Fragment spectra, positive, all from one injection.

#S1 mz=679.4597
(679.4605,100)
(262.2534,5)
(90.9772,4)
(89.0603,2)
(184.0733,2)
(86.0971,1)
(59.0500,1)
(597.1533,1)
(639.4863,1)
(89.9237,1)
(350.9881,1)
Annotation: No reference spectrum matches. No confident formula. By mass alone: 89.0603 C4H9O2+, 86.0971 C5H12N+. Eluted at 50.7 min.

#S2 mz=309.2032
(309.2032,100) C16H30NaO4+ (precursor)
(59.0499,48) C3H7O+
(221.1511,8) C12H22NaO2+ loss of C4H8O2
(117.0914,8) C6H13O2+
(294.8362,7)
(111.0419,5) C4H8NaO2+
(57.0344,4) C3H5O+
(111.1168,3) C8H15+
(181.0855,3)
(107.0494,2) C7H7O+
(232.8351,2)
(149.0592,1)
Annotation: Tentatively 2,2,4-Trimethyl-1,3-pentadienol diisobutyrate, CC(C)C(=O)OCC(C)(C)C(OC(=O)C(C)C)C(C)C or a related isomer (C16H30O4, [M+Na]+). (p = 0.61). Eluted at 51.0 min.
Chance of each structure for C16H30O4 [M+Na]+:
2,2,4-Trimethyl-1,3-pentadienol diisobutyrate, CC(C)C(=O)OCC(C)(C)C(OC(=O)C(C)C)C(C)C (30%)
other (70%)

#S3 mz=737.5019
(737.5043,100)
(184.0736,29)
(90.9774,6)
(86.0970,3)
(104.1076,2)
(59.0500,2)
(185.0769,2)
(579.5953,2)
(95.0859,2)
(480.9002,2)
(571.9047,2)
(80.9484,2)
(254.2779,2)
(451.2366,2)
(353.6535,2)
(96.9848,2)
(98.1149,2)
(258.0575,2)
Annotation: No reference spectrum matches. No confident formula. By mass alone: 104.1076 C5H14NO+, 95.0859 C7H11+, 86.0970 C5H12N+. Eluted at 50.7 min.

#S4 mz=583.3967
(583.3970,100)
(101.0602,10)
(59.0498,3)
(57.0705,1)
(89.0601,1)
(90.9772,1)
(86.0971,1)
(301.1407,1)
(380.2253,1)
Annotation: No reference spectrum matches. No confident formula. By mass alone: 101.0602 C5H9O2+, 89.0601 C4H9O2+, 86.0971 C5H12N+, 59.0498 C3H7O+, 57.0705 C4H9+. Eluted at 51.0 min.

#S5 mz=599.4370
(59.0499,100) C3H7O+
(117.0913,23) C6H13O2+
(101.0600,20) C5H9O2+
(90.9769,14)
(57.0342,10) C3H5O+
(81.0705,5) C6H9+
(89.0600,3)
(139.0162,3)
(115.0759,3)
(262.3035,3)
(87.0447,3)
(574.3212,2)
(86.0971,2)
(240.8614,2)
(95.0864,2)
Annotation: Tentatively CC(O)COC(C)COC(C)COC(C)COC(C)COCC(C)OCC(C)OCC(C)OCC(C)OCC(C)O or a related isomer (C30H62O11, [M+H]+). Likely class: Organooxygen compounds. (p = 0.52). Eluted at 51.1 min.
Chance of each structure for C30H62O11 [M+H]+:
PPG (10), CC(O)COC(C)COC(C)COC(C)COC(C)COC(C)COC(C)COC(C)COC(C)COC(C)CO (30%)
CC(O)COC(C)COC(C)COC(C)COC(C)COCC(C)OCC(C)OCC(C)OCC(C)OCC(C)O (13%)
other (57%)

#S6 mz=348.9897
(272.9818,100) C6H13Cl2NaO4P+ loss of C3H5Cl
(348.9898,63) C9H18Cl3NaO4P+ (precursor)
(139.0153,42)
(196.9736,18) C3H8ClNaO4P+
(57.0708,16) C4H9+
(340.7987,13)
(109.1015,12) C8H13+
(95.0858,12) C7H11+
(212.8720,11)
(274.8728,11)
(71.0862,11) C5H11+
(69.0705,10) C5H9+
(272.8730,10)
(284.2585,10)
(215.0235,9)
(221.9507,6)
(345.1577,6)
(85.1017,5) C6H13+
(214.8694,5)
(83.0860,5) C6H11+
(276.8722,5)
(81.0703,4) C6H9+
Annotation: Likely Tris(1-chloro-2-propyl)phosphate, CC(CCl)OP(=O)(OC(C)CCl)OC(C)CCl or a close isomer (C9H18Cl3O4P, [M+Na]+). Likely class: Organic phosphoric acids and derivatives. (p = 0.77). Eluted at 51.1 min.
Chance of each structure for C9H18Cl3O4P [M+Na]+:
Tris(1-chloro-2-propyl)phosphate, CC(CCl)OP(=O)(OC(C)CCl)OC(C)CCl (30%)
Tris(3-chloropropyl) phosphate, O=P(OCCCCl)(OCCCCl)OCCCCl (5%)
bis(1-chloropropan-2-yl) 2-chloropropyl phosphate, CC(Cl)COP(=O)(OC(C)CCl)OC(C)CCl (4%)
Tris(2-chloropropyl) phosphate, CC(Cl)COP(=O)(OCC(C)Cl)OCC(C)Cl (3%)
other (58%)

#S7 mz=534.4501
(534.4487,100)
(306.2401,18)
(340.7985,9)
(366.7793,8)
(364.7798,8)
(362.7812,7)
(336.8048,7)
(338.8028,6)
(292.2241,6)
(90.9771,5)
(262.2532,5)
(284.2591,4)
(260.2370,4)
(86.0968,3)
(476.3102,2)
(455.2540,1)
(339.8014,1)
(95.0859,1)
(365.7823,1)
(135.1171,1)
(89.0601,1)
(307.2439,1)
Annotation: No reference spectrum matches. No confident formula. By mass alone: 135.1171 C10H15+, 95.0859 C7H11+, 89.0601 C4H9O2+, 86.0968 C5H12N+. Eluted at 50.9 min.

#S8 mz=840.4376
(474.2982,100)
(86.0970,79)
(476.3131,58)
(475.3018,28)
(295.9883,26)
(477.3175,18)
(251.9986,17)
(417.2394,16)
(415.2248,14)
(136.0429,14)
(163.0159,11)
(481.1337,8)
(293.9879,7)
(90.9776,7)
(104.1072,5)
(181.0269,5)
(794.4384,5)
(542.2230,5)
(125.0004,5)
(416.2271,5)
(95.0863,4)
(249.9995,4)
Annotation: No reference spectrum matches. No confident formula. By mass alone: 104.1072 C5H14NO+, 86.0970 C5H12N+. Eluted at 50.9 min.

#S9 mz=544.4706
(544.4699,100) C33H63NNaO3+ (precursor)
(95.0859,15) C7H11+
(81.0706,12) C6H9+
(67.0549,11) C5H7+
(83.0859,10) C6H11+
(59.0498,10) C3H7O+
(69.0704,8) C5H9+
(86.0969,7) C5H12N+
(121.1015,7) C9H13+
(109.1014,7) C8H13+
(135.1171,6) C10H15+
(362.7823,6)
(272.8759,6)
(101.0601,4) C5H9O2+
(90.9770,4)
(262.2153,4) C15H29NNaO+
(93.0705,3) C7H9+
(270.8781,3)
(79.0547,3) C6H7+
(55.0550,3) C4H7+
(123.1171,3) C9H15+
(476.3120,3)
Annotation: A weak lead: Cer 33:2;O2, C33H63NO3, [M+Na]+. (p = 0.57). Eluted at 50.8 min.

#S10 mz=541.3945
(59.0499,100) C3H7O+
(101.0601,19) C5H9O2+
(117.0913,18) C6H13O2+
(90.9771,10)
(57.0343,8) C3H5O+
(89.0603,7) C4H9O2+
(364.7806,6)
(86.0972,3)
(175.1328,3)
(368.7762,3)
(71.0863,3)
(362.7823,3)
(69.0706,2)
(133.0858,2)
(81.0704,2)
(57.0705,2)
(476.3136,2)
(115.0758,2)
(381.1501,2)
(366.7787,2)
Annotation: [M+H]+ of C27H56O10; best candidate, uncertain: PPG (9), CC(O)COC(C)COC(C)COC(C)COC(C)COC(C)COC(C)COC(C)COC(C)CO. (p = 0.62). Eluted at 51.1 min.
Chance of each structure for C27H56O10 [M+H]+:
PPG (9), CC(O)COC(C)COC(C)COC(C)COC(C)COC(C)COC(C)COC(C)COC(C)CO (62%)
other (38%)

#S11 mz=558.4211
(59.0499,100) C3H7O+
(117.0911,29) C6H13O2+
(57.0342,8) C3H5O+
(175.1330,8) C9H19O3+
(362.7824,4)
(115.0756,4)
(101.0598,4)
(89.0602,3)
(184.0729,3)
(101.0963,3)
(99.0805,3)
(90.9768,3)
(104.1072,3)
(453.0780,2)
(379.9384,2)
(87.0442,2)
(367.8854,2)
(405.0261,2)
(222.1133,2)
(86.0972,2)
Annotation: [M+NH4]+ of C27H56O10; best candidate, uncertain: PPG (9), CC(O)COC(C)COC(C)COC(C)COC(C)COC(C)COC(C)COC(C)COC(C)CO. Likely class: Organooxygen compounds. (p = 0.57). Eluted at 51.0 min.
Chance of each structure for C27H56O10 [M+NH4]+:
PPG (9), CC(O)COC(C)COC(C)COC(C)COC(C)COC(C)COC(C)COC(C)COC(C)CO (57%)
other (43%)

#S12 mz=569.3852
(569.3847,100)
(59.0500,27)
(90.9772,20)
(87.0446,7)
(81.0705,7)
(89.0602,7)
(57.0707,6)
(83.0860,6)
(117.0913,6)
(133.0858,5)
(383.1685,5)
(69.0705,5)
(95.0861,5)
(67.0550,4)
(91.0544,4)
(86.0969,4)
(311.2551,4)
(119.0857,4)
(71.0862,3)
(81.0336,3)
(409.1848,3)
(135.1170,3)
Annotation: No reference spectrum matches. No confident formula. By mass alone: 135.1170 C10H15+, 133.0858 C6H13O3+, 119.0857 C9H11+, 117.0913 C6H13O2+, 95.0861 C7H11+, 91.0544 C7H7+, 89.0602 C4H9O2+, 87.0446 C4H7O2+, 86.0969 C5H12N+, 83.0860 C6H11+, 81.0705 C6H9+, 81.0336 C5H5O+, 71.0862 C5H11+, 69.0705 C5H9+. Eluted at 51.2 min.

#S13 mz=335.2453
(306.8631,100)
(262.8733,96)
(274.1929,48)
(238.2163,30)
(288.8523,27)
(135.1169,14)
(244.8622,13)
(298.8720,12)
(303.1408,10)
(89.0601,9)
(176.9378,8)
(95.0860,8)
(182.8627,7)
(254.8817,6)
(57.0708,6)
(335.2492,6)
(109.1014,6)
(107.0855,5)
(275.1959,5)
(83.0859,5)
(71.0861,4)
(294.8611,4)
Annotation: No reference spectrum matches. No confident formula. By mass alone: 135.1169 C10H15+, 109.1014 C8H13+, 107.0855 C8H11+, 95.0860 C7H11+, 89.0601 C4H9O2+. Eluted at 51.0 min.

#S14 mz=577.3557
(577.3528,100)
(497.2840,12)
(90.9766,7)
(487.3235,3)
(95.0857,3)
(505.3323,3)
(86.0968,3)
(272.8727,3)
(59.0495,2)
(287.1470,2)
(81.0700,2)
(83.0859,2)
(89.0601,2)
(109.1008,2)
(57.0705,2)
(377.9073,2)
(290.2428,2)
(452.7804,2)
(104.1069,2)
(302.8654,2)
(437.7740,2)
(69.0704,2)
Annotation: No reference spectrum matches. No confident formula. By mass alone: 104.1069 C5H14NO+, 95.0857 C7H11+, 89.0601 C4H9O2+, 86.0968 C5H12N+, 83.0859 C6H11+, 81.0700 C6H9+, 69.0704 C5H9+, 59.0495 C3H7O+, 57.0705 C4H9+. Eluted at 50.9 min.

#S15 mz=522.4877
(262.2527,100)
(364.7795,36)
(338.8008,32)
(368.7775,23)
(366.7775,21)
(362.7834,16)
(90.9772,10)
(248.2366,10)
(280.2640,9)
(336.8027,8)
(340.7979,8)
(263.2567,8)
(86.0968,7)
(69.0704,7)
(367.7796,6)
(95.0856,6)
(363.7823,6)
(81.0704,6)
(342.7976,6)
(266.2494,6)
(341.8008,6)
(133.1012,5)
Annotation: A weak lead: Cer 33:2;O2, C33H63NO3, [M+H]+. Much of the strong signal is not assigned to this ion. Eluted at 51.1 min.

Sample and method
Species: Bathymodiolus brooksi
Instrument: Q Exactive
Study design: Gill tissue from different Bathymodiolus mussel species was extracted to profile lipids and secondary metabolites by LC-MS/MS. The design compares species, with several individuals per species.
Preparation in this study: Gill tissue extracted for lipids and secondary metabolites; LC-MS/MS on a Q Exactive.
Sample: material: gill tissue
Dataset: Bathymodiolus comp
